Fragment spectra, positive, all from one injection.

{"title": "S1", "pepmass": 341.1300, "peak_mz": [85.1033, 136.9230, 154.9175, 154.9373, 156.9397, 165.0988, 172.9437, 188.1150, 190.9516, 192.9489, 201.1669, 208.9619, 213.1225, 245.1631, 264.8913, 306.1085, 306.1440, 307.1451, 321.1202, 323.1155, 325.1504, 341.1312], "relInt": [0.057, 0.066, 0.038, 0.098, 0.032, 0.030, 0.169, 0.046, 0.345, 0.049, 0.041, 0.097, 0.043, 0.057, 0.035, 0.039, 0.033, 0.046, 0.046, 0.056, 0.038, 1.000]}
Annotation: Losses from the precursor: H2S to 307.1451. RT 320 s.

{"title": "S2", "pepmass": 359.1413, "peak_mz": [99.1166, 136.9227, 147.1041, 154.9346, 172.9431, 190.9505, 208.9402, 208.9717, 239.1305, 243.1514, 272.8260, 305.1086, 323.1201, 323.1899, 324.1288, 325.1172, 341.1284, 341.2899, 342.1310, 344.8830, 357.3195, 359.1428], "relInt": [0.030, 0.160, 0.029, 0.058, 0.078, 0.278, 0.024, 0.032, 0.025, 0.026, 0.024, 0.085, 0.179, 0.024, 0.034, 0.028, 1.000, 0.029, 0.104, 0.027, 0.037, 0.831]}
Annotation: Losses from the precursor: H2O to 341.1284, 2 H2O to 323.1201. RT 320 s.

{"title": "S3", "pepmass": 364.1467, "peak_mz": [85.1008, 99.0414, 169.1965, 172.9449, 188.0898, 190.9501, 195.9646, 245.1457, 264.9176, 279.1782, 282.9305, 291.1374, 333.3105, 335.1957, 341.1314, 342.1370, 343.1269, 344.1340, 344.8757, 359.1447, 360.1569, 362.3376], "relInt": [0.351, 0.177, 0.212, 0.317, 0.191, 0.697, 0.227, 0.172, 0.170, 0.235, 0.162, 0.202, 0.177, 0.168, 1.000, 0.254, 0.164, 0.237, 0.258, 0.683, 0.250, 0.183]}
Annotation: Low-mass fragments fit 169.1965 C12H25+, 85.1008 C6H13+. RT 322 s.

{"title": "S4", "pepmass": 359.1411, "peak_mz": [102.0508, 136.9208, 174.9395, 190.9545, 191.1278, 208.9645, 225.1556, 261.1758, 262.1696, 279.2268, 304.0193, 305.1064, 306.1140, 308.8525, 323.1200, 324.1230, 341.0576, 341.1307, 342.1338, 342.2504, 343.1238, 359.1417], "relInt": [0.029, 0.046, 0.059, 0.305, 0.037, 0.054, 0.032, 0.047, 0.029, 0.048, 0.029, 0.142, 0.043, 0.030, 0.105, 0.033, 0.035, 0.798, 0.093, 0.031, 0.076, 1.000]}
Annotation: Losses from the precursor: H2O to 341.1307, 2 H2O to 323.1200, 3 H2O to 305.1064. RT 323 s.

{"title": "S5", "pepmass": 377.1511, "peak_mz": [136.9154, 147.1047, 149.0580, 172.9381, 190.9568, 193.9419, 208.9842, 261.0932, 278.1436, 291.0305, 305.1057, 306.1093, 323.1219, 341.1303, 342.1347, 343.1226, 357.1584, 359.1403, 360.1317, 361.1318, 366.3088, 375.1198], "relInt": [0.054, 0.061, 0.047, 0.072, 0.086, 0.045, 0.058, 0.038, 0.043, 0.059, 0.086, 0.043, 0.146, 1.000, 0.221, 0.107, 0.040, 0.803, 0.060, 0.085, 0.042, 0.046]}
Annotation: Best ion formula, uncertain: C22H21N2O4+. A better scan would help confirm this. Confidence 0.72. RT 323 s.
Chance of each structure for C22H20N2O4 [M+H]+: 2,5-bis(4-methylanilino)terephthalic acid, Cc1ccc(Nc2cc(C(=O)O)c(Nc3ccc(C)cc3)cc2C(=O)O)cc1: 0.24; 2,5-bis(2-methylanilino)terephthalic acid, Cc1ccccc1Nc1cc(C(=O)O)c(Nc2ccccc2C)cc1C(=O)O: 0.06; something else: 0.70
Assigned peaks: 359.1403 = C22H19N2O3+ (H2O lost); 341.1303 = C22H17N2O2+ (2 H2O lost); 323.1219 = C22H15N2O+ (3 H2O lost); 306.1093 = C19H16NO3+ (C3H5NO lost); 305.1057 = C22H13N2+ (H8O4 lost); 149.0580 = C9H9O2+

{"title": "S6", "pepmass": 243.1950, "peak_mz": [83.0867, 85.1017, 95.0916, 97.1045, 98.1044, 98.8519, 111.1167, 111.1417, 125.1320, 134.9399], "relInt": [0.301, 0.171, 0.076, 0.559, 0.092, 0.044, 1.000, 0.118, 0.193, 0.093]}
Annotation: Best ion formula, uncertain: C14H27O3+. A better scan would help confirm this. Confidence 0.72. RT 334 s.
Assigned peaks: 125.1320 = C9H17+; 111.1167 = C8H15+; 85.1017 = C6H13+; 83.0867 = C6H11+

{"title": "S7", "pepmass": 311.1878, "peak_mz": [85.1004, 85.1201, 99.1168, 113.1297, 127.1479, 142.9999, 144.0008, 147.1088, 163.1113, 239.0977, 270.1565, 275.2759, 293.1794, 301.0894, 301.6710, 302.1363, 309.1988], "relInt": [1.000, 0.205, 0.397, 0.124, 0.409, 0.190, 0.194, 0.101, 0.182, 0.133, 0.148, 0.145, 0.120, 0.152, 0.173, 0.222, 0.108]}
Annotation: Tentatively C12-ae1s (tentative), CCCCCCCCCCCCOCCOS(=O)(=O)O or a related isomer (C14H30O5S, [M+H]+). This ion alone may not settle the call. Confidence 0.52. RT 343 s.
Assigned peaks: 293.1794 = C14H29O4S+ (H2O lost); 239.0977 = C9H19O5S+ (C5H12 lost); 163.1113 = C11H15O+; 142.9999 = C2H7O5S+; 127.1479 = C9H19+; 99.1168 = C7H15+; 85.1004 = C6H13+

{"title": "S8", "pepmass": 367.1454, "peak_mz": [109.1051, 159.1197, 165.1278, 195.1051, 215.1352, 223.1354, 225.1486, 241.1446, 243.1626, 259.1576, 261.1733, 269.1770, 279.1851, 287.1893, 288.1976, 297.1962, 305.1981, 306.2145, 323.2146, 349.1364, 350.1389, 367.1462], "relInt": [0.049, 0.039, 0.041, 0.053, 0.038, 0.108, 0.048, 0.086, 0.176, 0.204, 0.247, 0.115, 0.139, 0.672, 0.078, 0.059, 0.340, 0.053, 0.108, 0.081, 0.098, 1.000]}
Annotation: Losses from the precursor: H2O to 349.1364, SO3 to 287.1893. RT 344 s.

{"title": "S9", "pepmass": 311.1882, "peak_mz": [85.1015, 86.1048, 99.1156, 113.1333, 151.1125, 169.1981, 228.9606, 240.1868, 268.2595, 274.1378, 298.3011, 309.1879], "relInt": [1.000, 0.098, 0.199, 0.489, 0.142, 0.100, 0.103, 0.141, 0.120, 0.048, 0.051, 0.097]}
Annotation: Tentatively C12-ae1s (tentative), CCCCCCCCCCCCOCCOS(=O)(=O)O or a related isomer (C14H30O5S, [M+H]+). This ion alone may not settle the call. Confidence 0.57. RT 344 s.
Assigned peaks: 151.1125 = C10H15O+; 113.1333 = C8H17+; 99.1156 = C7H15+; 85.1015 = C6H13+

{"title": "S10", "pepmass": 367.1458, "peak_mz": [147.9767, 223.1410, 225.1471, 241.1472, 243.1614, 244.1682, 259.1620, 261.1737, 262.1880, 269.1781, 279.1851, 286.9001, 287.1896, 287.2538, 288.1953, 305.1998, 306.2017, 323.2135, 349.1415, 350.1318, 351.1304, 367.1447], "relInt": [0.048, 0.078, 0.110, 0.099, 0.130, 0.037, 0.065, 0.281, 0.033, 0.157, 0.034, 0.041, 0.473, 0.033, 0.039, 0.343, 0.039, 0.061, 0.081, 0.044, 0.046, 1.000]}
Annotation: Losses from the precursor: SO3 to 287.1896. RT 345 s.

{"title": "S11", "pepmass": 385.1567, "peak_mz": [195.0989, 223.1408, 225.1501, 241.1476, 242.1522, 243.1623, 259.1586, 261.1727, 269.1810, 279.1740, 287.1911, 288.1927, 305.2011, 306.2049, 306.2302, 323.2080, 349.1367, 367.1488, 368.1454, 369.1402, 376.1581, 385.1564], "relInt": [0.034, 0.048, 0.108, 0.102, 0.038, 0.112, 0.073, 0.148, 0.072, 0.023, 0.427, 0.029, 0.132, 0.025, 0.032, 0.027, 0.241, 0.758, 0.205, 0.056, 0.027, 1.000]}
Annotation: Losses from the precursor: H2O to 367.1488, 2 H2O to 349.1367, SO3 to 305.2011. RT 345 s.

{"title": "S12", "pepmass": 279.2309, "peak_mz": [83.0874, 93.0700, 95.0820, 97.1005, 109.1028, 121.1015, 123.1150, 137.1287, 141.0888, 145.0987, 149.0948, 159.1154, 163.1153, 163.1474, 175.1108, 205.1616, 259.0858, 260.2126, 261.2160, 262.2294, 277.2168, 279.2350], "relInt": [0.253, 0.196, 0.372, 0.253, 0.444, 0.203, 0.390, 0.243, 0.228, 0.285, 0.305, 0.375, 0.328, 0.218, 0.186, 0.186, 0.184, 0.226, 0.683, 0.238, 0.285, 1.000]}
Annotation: Best ion formula, uncertain: C18H31O2+. RT 354 s.

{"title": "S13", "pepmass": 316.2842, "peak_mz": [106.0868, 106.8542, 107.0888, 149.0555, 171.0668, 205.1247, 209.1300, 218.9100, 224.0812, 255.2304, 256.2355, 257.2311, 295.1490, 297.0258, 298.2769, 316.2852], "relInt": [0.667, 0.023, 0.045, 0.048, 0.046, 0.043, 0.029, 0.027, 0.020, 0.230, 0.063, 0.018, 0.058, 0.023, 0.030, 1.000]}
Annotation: Best ion formula, uncertain: C18H38NO3+. A better scan would help confirm this. Confidence 0.72. RT 358 s.
Chance of each structure for C18H37NO3 [M+H]+: N,N-bis(2-hydroxyethyl)tetradecanamide, CCCCCCCCCCCCCC(=O)N(CCO)CCO: 0.22; something else: 0.78
Assigned peaks: 316.2852 = C18H38NO3+ (precursor); 298.2769 = C18H36NO2+ (H2O lost); 255.2304 = C16H31O2+ (C2H7NO lost); 106.0868 = C4H12NO2+

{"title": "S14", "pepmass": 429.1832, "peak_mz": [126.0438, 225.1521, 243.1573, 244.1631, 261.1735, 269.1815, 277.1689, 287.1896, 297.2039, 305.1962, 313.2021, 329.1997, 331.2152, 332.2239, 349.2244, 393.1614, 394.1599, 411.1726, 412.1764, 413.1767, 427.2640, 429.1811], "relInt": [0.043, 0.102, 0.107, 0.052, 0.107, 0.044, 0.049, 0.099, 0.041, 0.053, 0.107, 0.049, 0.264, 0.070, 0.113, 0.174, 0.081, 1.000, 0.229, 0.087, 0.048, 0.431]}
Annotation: Losses from the precursor: H2O to 411.1726, 2 H2O to 393.1614, SO3 to 349.2244. Tentative formulas, best first: C23H29N2O4S+ 0.11. RT 358 s.

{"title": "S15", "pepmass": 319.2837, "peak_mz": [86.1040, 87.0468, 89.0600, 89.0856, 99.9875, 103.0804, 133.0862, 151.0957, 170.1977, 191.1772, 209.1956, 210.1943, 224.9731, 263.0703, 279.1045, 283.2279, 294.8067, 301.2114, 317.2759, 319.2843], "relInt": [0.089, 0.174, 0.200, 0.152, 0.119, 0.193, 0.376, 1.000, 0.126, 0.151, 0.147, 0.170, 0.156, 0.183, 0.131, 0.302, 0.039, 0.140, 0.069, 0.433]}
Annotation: C18H39O4+; most likely C18H38O4 as [M+H]+. No structure assigned. Some main peaks are unassigned, so the spectrum may be mixed. RT 361 s.

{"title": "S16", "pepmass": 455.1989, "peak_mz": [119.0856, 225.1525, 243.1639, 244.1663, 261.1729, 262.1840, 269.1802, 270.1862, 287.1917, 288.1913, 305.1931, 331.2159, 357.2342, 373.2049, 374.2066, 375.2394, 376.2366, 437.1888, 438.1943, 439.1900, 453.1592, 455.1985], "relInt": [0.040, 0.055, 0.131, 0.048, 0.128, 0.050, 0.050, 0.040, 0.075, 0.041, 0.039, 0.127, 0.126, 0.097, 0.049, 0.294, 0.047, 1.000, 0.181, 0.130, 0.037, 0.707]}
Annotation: Losses from the precursor: H2O to 437.1888. Tentative formulas, best first: C19H37O8P2+ 0.49; C18H36N2O7PS+ 0.13. RT 361 s.

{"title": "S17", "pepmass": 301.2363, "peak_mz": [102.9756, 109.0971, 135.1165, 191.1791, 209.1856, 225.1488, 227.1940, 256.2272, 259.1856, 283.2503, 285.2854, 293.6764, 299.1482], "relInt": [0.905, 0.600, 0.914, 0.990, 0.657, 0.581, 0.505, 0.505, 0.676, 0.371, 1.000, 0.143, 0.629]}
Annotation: Best ion formula, uncertain: C17H33O4+. A better scan would help confirm this. RT 361 s.

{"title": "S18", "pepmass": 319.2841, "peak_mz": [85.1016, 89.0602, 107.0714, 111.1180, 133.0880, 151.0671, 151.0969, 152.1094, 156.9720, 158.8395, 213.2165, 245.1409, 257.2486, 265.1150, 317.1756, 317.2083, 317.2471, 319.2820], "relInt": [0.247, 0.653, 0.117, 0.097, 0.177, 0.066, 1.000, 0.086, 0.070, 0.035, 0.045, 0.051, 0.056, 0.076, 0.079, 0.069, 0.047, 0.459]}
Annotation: Tentatively Triethylene Glycol Monododecyl Ether, CCCCCCCCCCCCOCCOCCOCCO or a related isomer (C18H38O4, [M+H]+). Likely class: Organooxygen compounds. Confidence 0.68. RT 362 s.
Chance of each structure for C18H38O4 [M+H]+: Triethylene Glycol Monododecyl Ether, CCCCCCCCCCCCOCCOCCOCCO: 0.68; something else: 0.32
Assigned peaks: 319.2820 = C18H39O4+ (precursor); 257.2486 = C16H33O2+ (C2H6O2 lost); 151.0969 = C6H15O4+; 111.1180 = C8H15+; 107.0714 = C4H11O3+; 85.1016 = C6H13+

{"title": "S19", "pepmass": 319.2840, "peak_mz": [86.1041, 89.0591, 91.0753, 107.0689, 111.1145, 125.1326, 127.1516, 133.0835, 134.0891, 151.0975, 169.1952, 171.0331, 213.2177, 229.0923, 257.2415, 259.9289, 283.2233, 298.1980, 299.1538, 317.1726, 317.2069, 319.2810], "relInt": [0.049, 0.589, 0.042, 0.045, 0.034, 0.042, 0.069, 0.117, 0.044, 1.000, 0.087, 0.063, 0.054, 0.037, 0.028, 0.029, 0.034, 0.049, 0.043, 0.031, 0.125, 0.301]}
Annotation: C18H39O4+; most likely C18H38O4 as [M+H]+. No structure assigned. A better scan would help confirm this. Confidence 0.90. RT 364 s.
Chance of each structure for C18H38O4 [M+H]+: Triethylene Glycol Monododecyl Ether, CCCCCCCCCCCCOCCOCCOCCO: 0.30; something else: 0.70
Assigned peaks: 319.2810 = C18H39O4+ (precursor); 169.1952 = C12H25+; 151.0975 = C6H15O4+; 125.1326 = C9H17+; 107.0689 = C4H11O3+; 91.0753 = C4H11O2+

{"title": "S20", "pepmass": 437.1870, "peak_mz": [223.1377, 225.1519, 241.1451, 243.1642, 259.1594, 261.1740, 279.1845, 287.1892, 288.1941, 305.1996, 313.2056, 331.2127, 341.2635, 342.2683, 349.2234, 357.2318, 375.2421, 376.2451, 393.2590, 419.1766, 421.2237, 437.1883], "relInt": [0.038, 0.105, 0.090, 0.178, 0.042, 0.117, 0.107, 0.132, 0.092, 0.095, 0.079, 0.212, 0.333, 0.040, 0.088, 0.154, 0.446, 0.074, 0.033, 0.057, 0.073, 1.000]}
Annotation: Losses from the precursor: H2O to 419.1766, SO3 to 357.2318. RT 364 s.

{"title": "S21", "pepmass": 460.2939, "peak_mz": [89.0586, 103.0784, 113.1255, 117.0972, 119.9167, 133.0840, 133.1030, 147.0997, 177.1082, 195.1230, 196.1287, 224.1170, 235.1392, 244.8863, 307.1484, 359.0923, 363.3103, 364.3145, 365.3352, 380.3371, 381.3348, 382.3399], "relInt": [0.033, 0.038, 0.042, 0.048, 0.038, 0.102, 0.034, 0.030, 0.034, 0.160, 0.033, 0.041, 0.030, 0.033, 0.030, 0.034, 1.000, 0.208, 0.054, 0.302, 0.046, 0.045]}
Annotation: Tentatively CCCCCCCCCCCCOCCOCCOCCOCCOS(=O)(=O)O or a related isomer (C20H42O8S, [M+NH4]+). This ion alone may not settle the call. Confidence 0.52. RT 367 s.
Assigned peaks: 363.3103 = C20H43O5+ (H3NO3S lost); 195.1230 = C8H19O5+

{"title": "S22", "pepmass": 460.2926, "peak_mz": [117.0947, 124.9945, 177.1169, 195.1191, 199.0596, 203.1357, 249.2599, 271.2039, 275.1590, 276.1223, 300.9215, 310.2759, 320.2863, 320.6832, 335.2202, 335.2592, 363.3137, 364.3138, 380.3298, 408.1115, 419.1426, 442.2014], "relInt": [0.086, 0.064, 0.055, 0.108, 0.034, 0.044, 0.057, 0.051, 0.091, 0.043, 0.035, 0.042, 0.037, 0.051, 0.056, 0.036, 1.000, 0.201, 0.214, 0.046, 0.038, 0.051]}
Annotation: Tentatively CCCCCCCCCCCCOCCOCCOCCOCCOS(=O)(=O)O or a related isomer (C20H42O8S, [M+NH4]+). Likely class: Organic sulfuric acids and derivatives. A better scan would help confirm this. Confidence 0.53. RT 369 s.
Chance of each structure for C20H42O8S [M+NH4]+: CCCCCCCCCCCCOCCOCCOCCOCCOS(=O)(=O)O: 0.53; something else: 0.47
Assigned peaks: 363.3137 = C20H43O5+ (H3NO3S lost); 310.2759 = C19H36NO2+; 249.2599 = C18H33+

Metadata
Species: Homo sapiens
Acquired on: maXis
Clinical group: healthy
Material: facial skin swab
Method: C18 reverse phase, ESI positive, maXis
Extract: ethanol-water 1:1
Study: Shiseido skin samples
